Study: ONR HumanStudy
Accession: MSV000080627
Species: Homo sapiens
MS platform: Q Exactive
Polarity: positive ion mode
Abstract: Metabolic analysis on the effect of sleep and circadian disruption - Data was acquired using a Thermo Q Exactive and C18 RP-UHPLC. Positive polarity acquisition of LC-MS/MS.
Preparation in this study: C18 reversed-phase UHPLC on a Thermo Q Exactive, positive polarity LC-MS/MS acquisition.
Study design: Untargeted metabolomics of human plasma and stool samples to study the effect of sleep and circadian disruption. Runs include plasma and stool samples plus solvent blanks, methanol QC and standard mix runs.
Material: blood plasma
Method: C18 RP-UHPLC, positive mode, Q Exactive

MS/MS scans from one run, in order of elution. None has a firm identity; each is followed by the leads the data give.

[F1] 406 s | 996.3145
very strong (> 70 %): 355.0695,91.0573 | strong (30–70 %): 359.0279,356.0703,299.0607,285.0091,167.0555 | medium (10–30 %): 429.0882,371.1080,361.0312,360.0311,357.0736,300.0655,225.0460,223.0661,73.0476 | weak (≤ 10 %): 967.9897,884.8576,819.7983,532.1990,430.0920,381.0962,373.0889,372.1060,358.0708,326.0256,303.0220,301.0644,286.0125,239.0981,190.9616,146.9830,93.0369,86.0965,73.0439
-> Likely siloxane background ion. (p = 0.95)

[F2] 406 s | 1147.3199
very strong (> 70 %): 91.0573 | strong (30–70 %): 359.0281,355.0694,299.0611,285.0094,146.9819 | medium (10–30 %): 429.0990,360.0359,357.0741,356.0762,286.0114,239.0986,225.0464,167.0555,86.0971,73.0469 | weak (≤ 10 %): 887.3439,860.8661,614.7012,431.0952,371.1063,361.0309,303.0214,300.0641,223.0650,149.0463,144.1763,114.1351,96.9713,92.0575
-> Likely siloxane background ion. (p = 0.95)

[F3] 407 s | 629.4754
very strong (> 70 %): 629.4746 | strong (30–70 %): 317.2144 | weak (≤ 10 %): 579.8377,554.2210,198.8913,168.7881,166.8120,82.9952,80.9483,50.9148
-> Tentative composition C37H66NaO6+. A better scan would help confirm this.

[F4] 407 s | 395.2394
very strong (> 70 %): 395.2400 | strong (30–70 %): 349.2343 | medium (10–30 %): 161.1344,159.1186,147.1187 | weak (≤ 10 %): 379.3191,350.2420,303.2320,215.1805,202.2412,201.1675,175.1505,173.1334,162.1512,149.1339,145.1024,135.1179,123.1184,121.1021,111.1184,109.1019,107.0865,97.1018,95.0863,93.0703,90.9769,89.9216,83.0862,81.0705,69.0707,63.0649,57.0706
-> Tentative composition C20H36NaO6+.

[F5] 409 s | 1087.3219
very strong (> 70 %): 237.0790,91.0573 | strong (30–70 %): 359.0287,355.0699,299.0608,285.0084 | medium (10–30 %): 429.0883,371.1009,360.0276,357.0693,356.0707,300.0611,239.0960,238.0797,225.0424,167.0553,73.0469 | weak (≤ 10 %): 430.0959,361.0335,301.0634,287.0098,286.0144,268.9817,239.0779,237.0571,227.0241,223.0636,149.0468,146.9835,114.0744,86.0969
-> Likely siloxane background ion. (p = 0.95)

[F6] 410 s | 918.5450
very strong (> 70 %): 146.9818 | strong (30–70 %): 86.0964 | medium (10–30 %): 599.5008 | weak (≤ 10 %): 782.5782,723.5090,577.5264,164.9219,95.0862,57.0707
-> Fragments with one fitting formula: 95.0862 C7H11+, 86.0964 C5H12N+, 57.0707 C4H9+. No formula scored well. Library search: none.

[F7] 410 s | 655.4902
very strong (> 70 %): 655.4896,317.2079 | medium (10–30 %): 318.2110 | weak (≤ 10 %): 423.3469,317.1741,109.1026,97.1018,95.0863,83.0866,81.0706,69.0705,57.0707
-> Tentative composition C39H68NaO6+.
Fragment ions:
- 655.4896 precursor
- 317.2079 C18H30NaO3+
- 97.1018 C7H13+
- 95.0863 C7H11+

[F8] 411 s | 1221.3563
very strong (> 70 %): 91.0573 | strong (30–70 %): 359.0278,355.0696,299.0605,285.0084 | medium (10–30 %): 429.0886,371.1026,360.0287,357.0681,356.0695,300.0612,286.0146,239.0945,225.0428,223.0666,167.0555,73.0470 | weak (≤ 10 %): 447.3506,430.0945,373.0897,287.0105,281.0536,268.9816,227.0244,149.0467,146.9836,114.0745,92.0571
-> Likely siloxane background ion. (p = 0.95)

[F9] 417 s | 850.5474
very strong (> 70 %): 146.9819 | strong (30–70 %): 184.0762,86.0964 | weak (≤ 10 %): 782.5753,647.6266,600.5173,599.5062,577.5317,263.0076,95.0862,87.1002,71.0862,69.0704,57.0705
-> Fragments with one fitting formula: 95.0862 C7H11+, 86.0964 C5H12N+. No formula scored well. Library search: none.

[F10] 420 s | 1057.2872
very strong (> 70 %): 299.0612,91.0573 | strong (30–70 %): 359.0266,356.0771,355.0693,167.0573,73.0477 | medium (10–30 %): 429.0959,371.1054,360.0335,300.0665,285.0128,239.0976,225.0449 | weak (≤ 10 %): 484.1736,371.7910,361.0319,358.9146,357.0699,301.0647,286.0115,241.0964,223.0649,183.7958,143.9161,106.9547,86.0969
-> Likely siloxane background ion. (p = 0.95)

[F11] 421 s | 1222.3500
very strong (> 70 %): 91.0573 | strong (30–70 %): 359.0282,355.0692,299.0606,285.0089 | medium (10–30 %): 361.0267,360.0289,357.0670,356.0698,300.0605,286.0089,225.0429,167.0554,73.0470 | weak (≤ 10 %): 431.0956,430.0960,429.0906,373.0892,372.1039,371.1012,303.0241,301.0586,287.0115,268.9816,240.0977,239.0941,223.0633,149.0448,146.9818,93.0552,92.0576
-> Likely siloxane background ion. (p = 0.95)

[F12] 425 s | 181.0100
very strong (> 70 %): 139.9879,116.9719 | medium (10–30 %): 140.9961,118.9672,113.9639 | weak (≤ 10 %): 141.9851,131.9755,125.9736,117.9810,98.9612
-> Likely inorganic or metal-containing ion. A better scan would help confirm this. (p = 0.75)

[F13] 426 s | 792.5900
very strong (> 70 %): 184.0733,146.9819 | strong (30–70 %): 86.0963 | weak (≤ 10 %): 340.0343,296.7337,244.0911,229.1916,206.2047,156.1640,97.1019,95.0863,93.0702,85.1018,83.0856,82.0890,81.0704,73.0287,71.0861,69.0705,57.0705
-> Probably PC O-38:6, C46H82NO7P, as [M+H]+. (p = 0.90).
Fragment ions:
- 184.0733 C5H15NO4P+
- 97.1019 C7H13+
- 95.0863 C7H11+
- 93.0702 C7H9+
- 86.0963 C5H12N+
- 85.1018 C6H13+
- 83.0856 C6H11+
- 81.0704 C6H9+
- 73.0287 C3H5O2+
- 71.0861 C5H11+
- 69.0705 C5H9+
- 57.0705 C4H9+

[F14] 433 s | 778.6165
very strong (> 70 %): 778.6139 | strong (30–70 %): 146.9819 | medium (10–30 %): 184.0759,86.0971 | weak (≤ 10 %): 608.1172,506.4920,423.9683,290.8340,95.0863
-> The ion is C44H85NNaO8+. Another ion of the same compound would help confirm this.

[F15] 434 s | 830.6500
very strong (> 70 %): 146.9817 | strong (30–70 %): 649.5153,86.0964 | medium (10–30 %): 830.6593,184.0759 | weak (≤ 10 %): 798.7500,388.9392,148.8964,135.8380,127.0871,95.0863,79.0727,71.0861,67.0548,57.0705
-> The ion is C48H89NNaO8+. Another ion of the same compound would help confirm this. Some main peaks are unassigned, so the spectrum may be mixed.
